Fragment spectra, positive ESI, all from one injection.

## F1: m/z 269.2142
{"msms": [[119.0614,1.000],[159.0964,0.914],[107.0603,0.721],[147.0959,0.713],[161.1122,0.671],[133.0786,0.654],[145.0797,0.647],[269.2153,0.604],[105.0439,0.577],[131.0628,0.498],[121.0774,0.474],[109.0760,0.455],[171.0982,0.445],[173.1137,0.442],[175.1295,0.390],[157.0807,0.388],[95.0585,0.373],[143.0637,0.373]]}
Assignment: Not annotated. RT 7.4 min.

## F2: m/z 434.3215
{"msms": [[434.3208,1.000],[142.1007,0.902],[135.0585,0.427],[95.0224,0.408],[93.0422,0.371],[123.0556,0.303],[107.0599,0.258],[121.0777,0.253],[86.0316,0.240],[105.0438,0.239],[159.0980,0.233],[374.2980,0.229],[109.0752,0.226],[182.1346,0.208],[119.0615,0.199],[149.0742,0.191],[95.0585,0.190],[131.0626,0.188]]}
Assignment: By mass alone: 123.0556 C6H7N2O+, 107.0599 C6H7N2+. RT 7.0 min.

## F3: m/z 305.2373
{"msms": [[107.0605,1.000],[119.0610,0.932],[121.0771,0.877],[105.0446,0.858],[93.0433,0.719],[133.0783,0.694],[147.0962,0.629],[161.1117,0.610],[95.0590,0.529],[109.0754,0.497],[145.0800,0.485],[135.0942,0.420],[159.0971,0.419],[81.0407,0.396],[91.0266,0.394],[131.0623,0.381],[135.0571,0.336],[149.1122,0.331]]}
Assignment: By mass alone: 105.0446 C6H5N2+. RT 7.2 min.

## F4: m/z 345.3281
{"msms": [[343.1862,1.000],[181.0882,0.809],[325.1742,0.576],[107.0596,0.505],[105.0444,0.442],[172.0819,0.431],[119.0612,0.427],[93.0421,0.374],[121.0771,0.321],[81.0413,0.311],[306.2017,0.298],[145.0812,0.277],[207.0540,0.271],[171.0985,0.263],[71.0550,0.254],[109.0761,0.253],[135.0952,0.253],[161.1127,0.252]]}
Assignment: By mass alone: 109.0761 C6H9N2+, 105.0444 C6H5N2+. RT 7.4 min.

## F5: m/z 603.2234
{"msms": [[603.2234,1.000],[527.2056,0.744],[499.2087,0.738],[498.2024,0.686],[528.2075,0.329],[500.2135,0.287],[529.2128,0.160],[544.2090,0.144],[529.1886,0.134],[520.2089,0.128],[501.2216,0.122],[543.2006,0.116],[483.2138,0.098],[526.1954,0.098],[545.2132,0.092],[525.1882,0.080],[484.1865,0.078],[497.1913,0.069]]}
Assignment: Mass differences fit C2H4O2 to 543.2006. Tentative formulas, best first: C36H32FN4O2S+, score 0.09. RT 7.2 min.

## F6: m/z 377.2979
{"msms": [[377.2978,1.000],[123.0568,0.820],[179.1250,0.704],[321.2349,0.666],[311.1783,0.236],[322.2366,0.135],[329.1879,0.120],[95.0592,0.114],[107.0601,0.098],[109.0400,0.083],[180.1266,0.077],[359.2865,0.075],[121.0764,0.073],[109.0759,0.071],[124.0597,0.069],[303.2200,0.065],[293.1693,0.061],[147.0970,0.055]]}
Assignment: Mass differences fit C4H8 to 321.2349. By mass alone: 121.0764 C7H9N2+, 109.0759 C6H9N2+, 109.0400 C5H5N2O+, 107.0601 C6H7N2+. RT 7.0 min.

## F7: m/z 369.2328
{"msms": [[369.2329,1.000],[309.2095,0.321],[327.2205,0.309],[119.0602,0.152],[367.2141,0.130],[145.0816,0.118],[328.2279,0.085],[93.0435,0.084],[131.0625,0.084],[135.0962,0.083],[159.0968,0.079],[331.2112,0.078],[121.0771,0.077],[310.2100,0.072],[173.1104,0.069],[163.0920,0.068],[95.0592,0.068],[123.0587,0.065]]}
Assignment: Mass differences fit C2H2O to 327.2205. By mass alone: 119.0602 C7H7N2+. RT 7.0 min.

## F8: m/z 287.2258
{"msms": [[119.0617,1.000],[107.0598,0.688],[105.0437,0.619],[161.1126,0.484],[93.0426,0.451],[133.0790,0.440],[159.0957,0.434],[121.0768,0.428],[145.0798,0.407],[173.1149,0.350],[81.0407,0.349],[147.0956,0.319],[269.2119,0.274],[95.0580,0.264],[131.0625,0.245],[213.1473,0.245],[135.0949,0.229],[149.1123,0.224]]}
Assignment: Not annotated. RT 7.1 min.

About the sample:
Source: Sarcophyton glaucum
MS platform: maXis
Study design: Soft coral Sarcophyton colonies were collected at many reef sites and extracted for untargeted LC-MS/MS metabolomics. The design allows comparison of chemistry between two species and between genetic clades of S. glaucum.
Method: C18 reverse phase, ESI positive, maXis
Extract: dichloromethane-methanol (1:1)
Material: soft coral tissue, dried
Genotype: clade F
Latitude and longitude as deposited: 7.18 N, 134.36 E
Data set: Sarcophyton coral samples from Palau
